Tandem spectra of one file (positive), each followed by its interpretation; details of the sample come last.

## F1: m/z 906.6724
• {81.0708, 56} [C6H9+]
• {87.0446, 79} [C4H7O2+]
• {97.0651, 62} [C6H9O+]
• {99.0811, 87} [C6H11O+]
• {101.0965, 55} [C6H13O+]
• {107.0860, 55} [C8H11+]
• {115.0759, 227} [C6H11O2+]
• {117.0912, 1000} [C6H13O2+]
• {157.1230, 42} [C9H17O2+]
• {175.1330, 372} [C9H19O3+]
• {184.0731, 52}
• {233.1747, 146} [C12H25O4+]
• {258.9218, 44}
• {284.3330, 51} [C19H42N+]
• {370.7407, 38}
• {582.6595, 47}
• {742.7793, 51}
• {860.2507, 47}
Assignment: Likely CC(O)COC(C)COC(C)COC(C)COC(C)COC(C)COC(C)COC(C)COC(C)COC(C)COC(C)COC(C)COC(C)COC(C)COC(C)CO (C45H92O16, [M+NH4]+). Retention 10.5 min.
Candidates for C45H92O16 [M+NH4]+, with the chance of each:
CC(O)COC(C)COC(C)COC(C)COC(C)COC(C)COC(C)COC(C)COC(C)COC(C)COC(C)COC(C)COC(C)COC(C)COC(C)CO, p=76%
not listed, p=24%

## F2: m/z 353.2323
• {81.0704, 238} [C6H9+]
• {83.0862, 282} [C6H11+]
• {95.0860, 672} [C7H11+]
• {97.0653, 461} [C6H9O+]
• {99.0445, 232} [C5H7O2+]
• {107.0859, 363} [C8H11+]
• {109.0652, 217} [C7H9O+]
• {109.1016, 1000} [C8H13+]
• {111.0809, 211} [C7H11O+]
• {113.0601, 368} [C6H9O2+]
• {119.0858, 286} [C9H11+]
• {121.1014, 548}
• {123.0807, 777}
• {123.1170, 646} [C9H15+]
• {125.0963, 392} [C8H13O+]
• {135.1170, 230} [C10H15+]
• {137.0962, 272}
• {149.1325, 334} [C11H17+]
Assignment: Ion C20H33O5+, likely [M+H]+ of C20H32O5; structure open. Retention 10.3 min.

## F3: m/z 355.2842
• {81.0705, 164} [C6H9+]
• {83.0862, 175} [C6H11+]
• {95.0860, 418} [C7H11+]
• {97.1017, 118} [C7H13+]
• {107.0859, 100} [C8H11+]
• {109.1015, 1000} [C8H13+]
• {121.1015, 113}
• {123.1171, 317} [C9H15+]
• {125.0964, 80} [C8H13O+]
• {127.1120, 81} [C8H15O+]
• {135.1171, 90} [C10H15+]
• {137.1326, 149} [C10H17+]
• {143.1067, 77} [C8H15O2+]
• {149.1326, 179} [C11H17+]
• {151.1482, 386} [C11H19+]
• {177.1639, 70} [C13H21+]
• {291.2681, 108}
• {337.2737, 70}
Assignment: Ion C21H39O4+, likely [M+H]+ of C21H38O4; structure open. Retention 10.4 min.

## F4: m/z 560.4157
• {87.0447, 570} [C4H7O2+]
• {89.0603, 633}
• {95.0862, 462} [C7H11+]
• {97.0653, 676} [C6H9O+]
• {107.0860, 427} [C8H11+]
• {109.1018, 416} [C8H13+]
• {111.0807, 364} [C7H11O+]
• {113.0600, 393} [C6H9O2+]
• {121.0652, 384} [C8H9O+]
• {121.1016, 371}
• {123.0807, 725}
• {131.0705, 385} [C6H11O3+]
• {133.0862, 453}
• {137.0964, 328}
• {147.0806, 411} [C10H11O+]
• {165.0915, 313} [C10H13O2+]
• {233.1898, 1000}
• {277.2166, 674} [C18H29O2+]
Assignment: Ion C30H58NO8+, likely [M+NH4]+ of C30H54O8; structure open. Retention 10.7 min.

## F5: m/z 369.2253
• {81.0705, 316} [C6H9+]
• {83.0862, 314} [C6H11+]
• {95.0861, 679} [C7H11+]
• {97.0653, 565} [C6H9O+]
• {107.0861, 469} [C8H11+]
• {109.0653, 310} [C7H9O+]
• {109.1016, 744} [C8H13+]
• {113.0600, 306} [C6H9O2+]
• {121.1015, 647}
• {123.0808, 920}
• {123.1170, 555} [C9H15+]
• {133.1019, 317} [C10H13+]
• {135.1169, 341} [C10H15+]
• {137.0962, 429}
• {139.0753, 921} [C8H11O2+]
• {139.1120, 320} [C9H15O+]
• {140.0788, 504}
• {369.2280, 1000} [precursor]
Assignment: Ion C18H34NaO6+, likely [M+Na]+ of C18H34O6; structure open. Another ion of the same compound would help confirm this. Retention 10.5 min.

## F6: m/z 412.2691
• {95.0861, 218} [C7H11+]
• {97.0653, 342} [C6H9O+]
• {99.0445, 150} [C5H7O2+]
• {107.0859, 144} [C8H11+]
• {109.0652, 295} [C7H9O+]
• {109.1015, 196} [C8H13+]
• {121.1015, 199}
• {123.0807, 591}
• {123.1172, 162} [C9H15+]
• {137.0965, 141}
• {141.0912, 121} [C8H13O2+]
• {167.1068, 395} [C10H15O2+]
• {183.1019, 337} [C10H15O3+]
• {195.1019, 285} [C11H15O3+]
• {219.1021, 119} [C13H15O3+]
• {237.1119, 237}
• {265.1798, 1000} [C16H25O3+]
• {371.1626, 325}
Assignment: Best ion formula, uncertain: C22H38NO6+. Retention 10.4 min.

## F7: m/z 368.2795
• {97.0653, 269} [C6H9O+]
• {99.0445, 222} [C5H7O2+]
• {115.0757, 120} [C6H11O2+]
• {121.1015, 187}
• {123.0808, 112}
• {137.0962, 347}
• {139.0755, 216} [C8H11O2+]
• {141.0912, 129} [C8H13O2+]
• {153.0911, 580} [C9H13O2+]
• {207.0654, 241}
• {219.1745, 205} [C15H23O+]
• {235.2058, 318} [C16H27O+]
• {239.0911, 119}
• {259.1692, 115}
• {277.1797, 150}
• {295.1906, 245} [C17H27O4+]
• {333.2425, 312}
• {351.2531, 1000}
Assignment: Ion C21H38NO4+, likely [M+NH4]+ of C21H34O4; structure open. Retention 10.5 min.

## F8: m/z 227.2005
• {81.0705, 199} [C6H9+]
• {83.0859, 255} [C6H11+]
• {90.9773, 466}
• {93.0704, 152} [C7H9+]
• {95.0861, 315} [C7H11+]
• {97.1019, 174} [C7H13+]
• {107.0860, 234} [C8H11+]
• {109.0655, 150} [C7H9O+]
• {109.1015, 273} [C8H13+]
• {111.0810, 186} [C7H11O+]
• {121.1014, 355}
• {123.0807, 340}
• {125.0965, 183} [C8H13O+]
• {135.1173, 238}
• {149.0964, 155}
• {149.1330, 167} [C11H17+]
• {169.0864, 148}
• {227.2011, 1000} [precursor]
Assignment: Ion C14H27O2+, likely [M+H]+ of C14H26O2; structure open. Retention 10.6 min.

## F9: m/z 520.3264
• {95.0859, 268} [C7H11+]
• {97.0655, 279} [C6H9O+]
• {121.1012, 362}
• {123.0807, 413}
• {153.0913, 343} [C9H13O2+]
• {167.1072, 190} [C10H15O2+]
• {179.1424, 331}
• {195.1018, 449} [C11H15O3+]
• {207.1378, 798} [C13H19O2+]
• {213.1126, 614} [C11H17O4+]
• {225.1491, 193} [C13H21O3+]
• {237.1124, 203} [C13H17O4+]
• {239.1274, 197}
• {251.1647, 273} [C15H23O3+]
• {279.1588, 366}
• {297.1712, 400} [C16H25O5+]
• {419.2433, 1000} [C24H35O6+]
• {503.2989, 485}
Assignment: Ion C29H46NO7+, likely [M+NH4]+ of C29H42O7; structure open. Retention 11.0 min.

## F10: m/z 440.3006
• {81.0704, 53} [C6H9+]
• {83.0862, 48} [C6H11+]
• {93.0704, 43} [C7H9+]
• {95.0861, 86} [C7H11+]
• {97.0651, 89} [C6H9O+]
• {107.0860, 81} [C8H11+]
• {109.0652, 52} [C7H9O+]
• {109.1017, 77} [C8H13+]
• {111.0808, 43} [C7H11O+]
• {121.1014, 67}
• {123.0805, 90}
• {123.1172, 50} [C9H15+]
• {133.1012, 48} [C10H13+]
• {135.1171, 41} [C10H15+]
• {137.0963, 44}
• {139.0754, 43} [C8H11O2+]
• {153.0911, 800} [C9H13O2+]
• {209.1536, 1000} [C13H21O2+]
Assignment: Best ion formula, uncertain: C24H42NO6+. Retention 10.8 min.

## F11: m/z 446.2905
• {83.0861, 411} [C6H11+]
• {95.0860, 801} [C7H11+]
• {97.0653, 792} [C6H9O+]
• {99.0447, 425} [C5H7O2+]
• {107.0860, 423} [C8H11+]
• {109.0651, 390} [C7H9O+]
• {109.1015, 682} [C8H13+]
• {111.0808, 490} [C7H11O+]
• {113.0600, 580} [C6H9O2+]
• {115.0756, 350} [C6H11O2+]
• {121.1013, 604}
• {123.0807, 755}
• {123.1170, 555} [C9H15+]
• {137.0961, 416}
• {139.0756, 412} [C8H11O2+]
• {157.1013, 668} [C12H13+]
• {197.1325, 1000} [C15H17+]
• {283.2631, 595}
Assignment: Best ion formula, uncertain: C26H40NO5+. Retention 10.5 min.

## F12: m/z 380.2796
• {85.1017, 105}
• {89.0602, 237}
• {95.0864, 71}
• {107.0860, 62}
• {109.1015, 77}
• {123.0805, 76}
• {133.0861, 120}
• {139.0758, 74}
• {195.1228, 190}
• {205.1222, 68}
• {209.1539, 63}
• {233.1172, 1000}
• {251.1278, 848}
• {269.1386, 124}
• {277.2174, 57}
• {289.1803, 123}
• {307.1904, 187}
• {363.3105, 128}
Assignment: Ion C22H38NO4+, likely [M+NH4]+ of C22H34O4; structure open. Much of the strong signal is not assigned to this ion. Retention 10.7 min.

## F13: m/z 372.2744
• {81.0705, 478} [C6H9+]
• {83.0862, 687} [C6H11+]
• {95.0860, 414} [C7H11+]
• {97.0654, 329} [C6H9O+]
• {99.0446, 951} [C5H7O2+]
• {99.0811, 176} [C6H11O+]
• {101.0603, 202} [C5H9O2+]
• {107.0860, 264} [C8H11+]
• {109.0653, 264} [C7H9O+]
• {109.1016, 405} [C8H13+]
• {111.0809, 181} [C7H11O+]
• {121.1015, 314}
• {123.0807, 340}
• {123.1171, 1000} [C9H15+]
• {137.1326, 245} [C10H17+]
• {141.0911, 325} [C8H13O2+]
• {291.1956, 176} [C18H27O3+]
• {323.1866, 281}
Assignment: Ion C20H38NO5+, likely [M+NH4]+ of C20H34O5; structure open. Retention 10.5 min.

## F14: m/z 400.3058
• {81.0705, 247} [C6H9+]
• {83.0861, 1000} [C6H11+]
• {95.0860, 629} [C7H11+]
• {97.0653, 336} [C6H9O+]
• {99.0445, 914} [C5H7O2+]
• {101.0601, 256} [C5H9O2+]
• {107.0860, 161} [C8H11+]
• {109.1015, 763} [C8H13+]
• {119.0858, 254} [C9H11+]
• {121.1014, 261}
• {123.0807, 395}
• {123.1170, 205} [C9H15+]
• {133.1012, 301} [C10H13+]
• {135.1169, 311} [C10H15+]
• {137.0961, 241}
• {137.1324, 189} [C10H17+]
• {155.1066, 194} [C9H15O2+]
• {175.1483, 325} [C13H19+]
Assignment: Best ion formula, uncertain: C22H42NO5+. Retention 10.8 min.

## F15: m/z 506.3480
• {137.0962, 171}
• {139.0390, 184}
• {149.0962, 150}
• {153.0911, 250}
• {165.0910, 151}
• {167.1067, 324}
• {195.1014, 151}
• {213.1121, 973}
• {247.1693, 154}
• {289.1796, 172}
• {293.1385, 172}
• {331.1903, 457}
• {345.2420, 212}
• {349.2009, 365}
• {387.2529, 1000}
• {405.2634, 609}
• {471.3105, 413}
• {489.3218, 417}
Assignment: Ion C29H48NO6+, likely [M+NH4]+ of C29H44O6; structure open. Retention 10.8 min.

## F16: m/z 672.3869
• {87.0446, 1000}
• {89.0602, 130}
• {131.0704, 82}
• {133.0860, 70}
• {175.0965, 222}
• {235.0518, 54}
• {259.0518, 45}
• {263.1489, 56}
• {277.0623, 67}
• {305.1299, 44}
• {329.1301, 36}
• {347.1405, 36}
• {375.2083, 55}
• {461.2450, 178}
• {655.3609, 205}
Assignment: Low-mass fragments fit 133.0860 C6H13O3+, 131.0704 C6H11O3+, 89.0602 C4H9O2+, 87.0446 C4H7O2+. Retention 10.6 min.

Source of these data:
Source given for the study: environmental samples
Acquired on: Q Exactive
Sample: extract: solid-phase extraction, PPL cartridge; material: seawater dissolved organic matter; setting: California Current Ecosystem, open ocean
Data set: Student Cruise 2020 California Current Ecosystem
Tags: DOM, Ocean, CCE
Repository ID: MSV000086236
